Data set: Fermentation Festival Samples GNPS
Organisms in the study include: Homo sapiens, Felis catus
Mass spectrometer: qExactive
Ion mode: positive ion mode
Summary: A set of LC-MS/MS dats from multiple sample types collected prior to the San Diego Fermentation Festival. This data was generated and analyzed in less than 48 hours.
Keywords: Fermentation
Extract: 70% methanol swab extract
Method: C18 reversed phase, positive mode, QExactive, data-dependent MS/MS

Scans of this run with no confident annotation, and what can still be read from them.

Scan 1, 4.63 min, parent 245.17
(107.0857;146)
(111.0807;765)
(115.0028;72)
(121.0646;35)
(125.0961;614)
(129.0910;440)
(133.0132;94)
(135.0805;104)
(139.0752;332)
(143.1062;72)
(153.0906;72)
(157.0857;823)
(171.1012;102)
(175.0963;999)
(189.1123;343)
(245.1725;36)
Low-mass fragments fit 125.0961 C8H13O+, 111.0807 C7H11O+. No formula scored well. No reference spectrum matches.

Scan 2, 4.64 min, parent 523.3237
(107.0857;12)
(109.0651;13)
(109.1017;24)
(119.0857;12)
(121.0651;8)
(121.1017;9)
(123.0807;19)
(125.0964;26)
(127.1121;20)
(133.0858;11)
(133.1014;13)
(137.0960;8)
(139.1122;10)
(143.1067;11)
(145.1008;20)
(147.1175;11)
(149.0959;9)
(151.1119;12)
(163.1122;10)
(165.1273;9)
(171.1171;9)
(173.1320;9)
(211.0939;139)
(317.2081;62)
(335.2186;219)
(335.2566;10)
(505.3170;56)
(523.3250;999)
Low-mass fragments fit 151.1119 C10H15O+, 145.1008 C11H13+, 133.1014 C10H13+, 127.1121 C8H15O+, 125.0964 C8H13O+, 123.0807 C8H11O+, 119.0857 C9H11+, 109.1017 C8H13+, 109.0651 C7H9O+, 107.0857 C8H11+. No formula scored well. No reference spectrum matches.

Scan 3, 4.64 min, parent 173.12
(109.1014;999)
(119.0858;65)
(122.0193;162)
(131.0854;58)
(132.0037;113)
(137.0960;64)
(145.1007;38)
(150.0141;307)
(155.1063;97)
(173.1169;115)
Low-mass fragments fit 131.0854 C10H11+, 119.0858 C9H11+. No formula scored well. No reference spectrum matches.

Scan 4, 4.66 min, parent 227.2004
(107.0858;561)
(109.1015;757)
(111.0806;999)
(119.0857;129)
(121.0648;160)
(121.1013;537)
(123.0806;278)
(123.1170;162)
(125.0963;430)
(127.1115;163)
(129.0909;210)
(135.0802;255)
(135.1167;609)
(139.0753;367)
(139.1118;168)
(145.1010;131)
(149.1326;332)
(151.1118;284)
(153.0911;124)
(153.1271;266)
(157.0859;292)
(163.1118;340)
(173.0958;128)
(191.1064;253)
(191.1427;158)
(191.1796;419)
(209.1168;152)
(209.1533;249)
Low-mass fragments fit 153.1271 C10H17O+, 139.1118 C9H15O+, 129.0909 C7H13O2+, 127.1115 C8H15O+, 125.0963 C8H13O+, 123.1170 C9H15+, 111.0806 C7H11O+, 109.1015 C8H13+. No formula scored well. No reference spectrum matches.

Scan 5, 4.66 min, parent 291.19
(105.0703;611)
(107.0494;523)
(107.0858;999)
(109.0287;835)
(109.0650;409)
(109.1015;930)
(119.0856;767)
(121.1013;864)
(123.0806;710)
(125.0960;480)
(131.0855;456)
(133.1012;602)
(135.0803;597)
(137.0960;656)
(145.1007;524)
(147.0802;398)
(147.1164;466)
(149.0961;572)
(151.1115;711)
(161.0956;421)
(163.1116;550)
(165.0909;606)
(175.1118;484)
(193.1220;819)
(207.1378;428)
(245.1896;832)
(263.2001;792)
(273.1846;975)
Low-mass fragments fit 147.1164 C11H15+, 145.1007 C11H13+, 133.1012 C10H13+, 131.0855 C10H11+, 125.0960 C8H13O+, 119.0856 C9H11+, 109.1015 C8H13+, 107.0858 C8H11+, 105.0703 C8H9+. No formula scored well. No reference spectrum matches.

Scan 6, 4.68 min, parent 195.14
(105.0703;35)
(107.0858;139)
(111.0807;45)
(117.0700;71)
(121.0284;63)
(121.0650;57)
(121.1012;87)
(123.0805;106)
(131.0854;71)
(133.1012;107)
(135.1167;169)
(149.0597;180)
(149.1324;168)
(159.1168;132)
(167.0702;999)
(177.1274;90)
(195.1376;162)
Low-mass fragments fit 121.0650 C8H9O+, 107.0858 C8H11+. No formula scored well. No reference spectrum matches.

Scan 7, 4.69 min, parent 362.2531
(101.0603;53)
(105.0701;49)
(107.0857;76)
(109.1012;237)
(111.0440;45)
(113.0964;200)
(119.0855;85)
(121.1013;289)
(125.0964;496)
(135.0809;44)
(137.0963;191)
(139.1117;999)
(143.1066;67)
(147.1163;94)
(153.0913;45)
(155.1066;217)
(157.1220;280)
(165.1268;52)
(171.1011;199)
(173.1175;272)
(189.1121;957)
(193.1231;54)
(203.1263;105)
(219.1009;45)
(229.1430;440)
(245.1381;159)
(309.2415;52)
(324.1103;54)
Low-mass fragments fit 173.1175 C9H17O3+, 157.1220 C9H17O2+, 155.1066 C9H15O2+, 147.1163 C11H15+, 143.1066 C8H15O2+, 139.1117 C9H15O+, 137.0963 C9H13O+, 125.0964 C8H13O+, 119.0855 C9H11+, 113.0964 C7H13O+, 109.1012 C8H13+, 107.0857 C8H11+, 101.0603 C5H9O2+. No formula scored well. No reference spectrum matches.

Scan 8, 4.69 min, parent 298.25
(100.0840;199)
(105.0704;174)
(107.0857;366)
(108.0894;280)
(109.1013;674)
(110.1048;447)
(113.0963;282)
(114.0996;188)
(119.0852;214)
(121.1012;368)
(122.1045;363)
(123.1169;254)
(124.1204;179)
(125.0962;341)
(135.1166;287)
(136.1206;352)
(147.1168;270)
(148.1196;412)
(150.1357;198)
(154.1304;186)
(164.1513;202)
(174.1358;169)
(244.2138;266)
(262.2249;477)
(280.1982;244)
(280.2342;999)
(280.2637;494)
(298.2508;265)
Low-mass fragments fit 147.1168 C11H15+, 135.1166 C10H15+, 125.0962 C8H13O+, 123.1169 C9H15+, 119.0852 C9H11+, 113.0963 C7H13O+, 109.1013 C8H13+, 107.0857 C8H11+, 105.0704 C8H9+. No formula scored well. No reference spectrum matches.

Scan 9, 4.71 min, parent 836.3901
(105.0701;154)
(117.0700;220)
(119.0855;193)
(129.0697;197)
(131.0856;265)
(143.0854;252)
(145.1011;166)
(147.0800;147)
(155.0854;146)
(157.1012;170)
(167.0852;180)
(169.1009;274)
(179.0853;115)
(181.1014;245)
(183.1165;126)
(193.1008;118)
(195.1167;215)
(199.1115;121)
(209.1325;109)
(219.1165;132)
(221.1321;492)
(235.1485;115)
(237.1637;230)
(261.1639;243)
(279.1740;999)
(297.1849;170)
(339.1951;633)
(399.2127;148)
Low-mass fragments fit 169.1009 C13H13+, 157.1012 C12H13+, 155.0854 C12H11+, 145.1011 C11H13+, 143.0854 C11H11+, 131.0856 C10H11+, 129.0697 C10H9+, 119.0855 C9H11+, 117.0700 C9H9+, 105.0701 C8H9+. No formula scored well. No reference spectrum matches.

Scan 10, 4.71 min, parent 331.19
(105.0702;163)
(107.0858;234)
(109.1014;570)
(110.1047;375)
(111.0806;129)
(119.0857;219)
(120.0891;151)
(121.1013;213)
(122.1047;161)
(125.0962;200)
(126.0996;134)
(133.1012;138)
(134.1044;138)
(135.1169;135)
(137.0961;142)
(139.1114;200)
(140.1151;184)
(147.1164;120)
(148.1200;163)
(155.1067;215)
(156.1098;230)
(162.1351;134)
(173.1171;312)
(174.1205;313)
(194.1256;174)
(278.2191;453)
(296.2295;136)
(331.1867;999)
Low-mass fragments fit 173.1171 C9H17O3+, 155.1067 C9H15O2+, 147.1164 C11H15+, 139.1114 C9H15O+, 137.0961 C9H13O+, 135.1169 C10H15+, 133.1012 C10H13+, 125.0962 C8H13O+, 119.0857 C9H11+, 111.0806 C7H11O+, 109.1014 C8H13+, 107.0858 C8H11+, 105.0702 C8H9+. No formula scored well. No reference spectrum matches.

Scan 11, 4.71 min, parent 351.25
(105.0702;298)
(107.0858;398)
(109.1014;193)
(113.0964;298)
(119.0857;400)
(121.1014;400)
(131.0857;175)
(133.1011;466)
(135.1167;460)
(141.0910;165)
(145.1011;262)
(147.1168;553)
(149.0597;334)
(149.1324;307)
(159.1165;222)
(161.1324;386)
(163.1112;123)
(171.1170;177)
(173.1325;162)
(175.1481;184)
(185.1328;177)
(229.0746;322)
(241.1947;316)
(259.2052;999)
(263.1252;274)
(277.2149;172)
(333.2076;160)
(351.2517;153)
Low-mass fragments fit 149.1324 C11H17+, 147.1168 C11H15+, 145.1011 C11H13+, 141.0910 C8H13O2+, 135.1167 C10H15+, 133.1011 C10H13+, 131.0857 C10H11+, 119.0857 C9H11+, 113.0964 C7H13O+, 109.1014 C8H13+, 107.0858 C8H11+, 105.0702 C8H9+. No formula scored well. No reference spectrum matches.

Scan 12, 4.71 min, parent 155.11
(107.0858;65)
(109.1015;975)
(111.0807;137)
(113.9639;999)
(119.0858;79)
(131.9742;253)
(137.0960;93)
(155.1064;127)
No formula scored well. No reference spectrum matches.

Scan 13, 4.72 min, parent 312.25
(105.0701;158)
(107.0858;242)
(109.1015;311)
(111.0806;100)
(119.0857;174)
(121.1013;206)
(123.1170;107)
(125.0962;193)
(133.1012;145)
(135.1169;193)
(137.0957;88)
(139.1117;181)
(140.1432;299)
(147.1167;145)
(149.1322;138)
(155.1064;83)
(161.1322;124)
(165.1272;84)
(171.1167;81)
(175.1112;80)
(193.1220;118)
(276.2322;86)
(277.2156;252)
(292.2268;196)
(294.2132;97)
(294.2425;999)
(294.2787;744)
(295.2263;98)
Low-mass fragments fit 111.0806 C7H11O+, 109.1015 C8H13+, 107.0858 C8H11+, 105.0701 C8H9+. No formula scored well. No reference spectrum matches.

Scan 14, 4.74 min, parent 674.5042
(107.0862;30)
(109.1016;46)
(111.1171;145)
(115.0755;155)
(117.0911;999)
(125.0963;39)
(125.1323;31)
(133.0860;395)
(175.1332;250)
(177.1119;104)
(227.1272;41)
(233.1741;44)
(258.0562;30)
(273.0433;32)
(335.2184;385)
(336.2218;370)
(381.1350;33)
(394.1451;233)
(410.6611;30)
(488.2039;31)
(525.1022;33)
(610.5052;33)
Low-mass fragments fit 133.0860 C6H13O3+, 117.0911 C6H13O2+, 115.0755 C6H11O2+, 111.1171 C8H15+. Possible markers: 133.0860 (polyethylene glycol unit). No formula scored well. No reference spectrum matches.

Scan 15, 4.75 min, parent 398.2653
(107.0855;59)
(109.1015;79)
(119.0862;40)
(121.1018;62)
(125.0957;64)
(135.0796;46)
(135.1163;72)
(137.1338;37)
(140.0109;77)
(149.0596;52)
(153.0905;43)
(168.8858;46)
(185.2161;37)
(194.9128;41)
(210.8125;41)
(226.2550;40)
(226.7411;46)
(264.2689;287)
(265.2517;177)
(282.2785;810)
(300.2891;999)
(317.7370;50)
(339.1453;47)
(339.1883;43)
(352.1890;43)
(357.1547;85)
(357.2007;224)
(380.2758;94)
Low-mass fragments fit 135.1163 C10H15+, 109.1015 C8H13+, 107.0855 C8H11+. No formula scored well. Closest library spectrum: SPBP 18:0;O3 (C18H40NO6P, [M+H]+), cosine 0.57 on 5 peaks; too weak to name it.
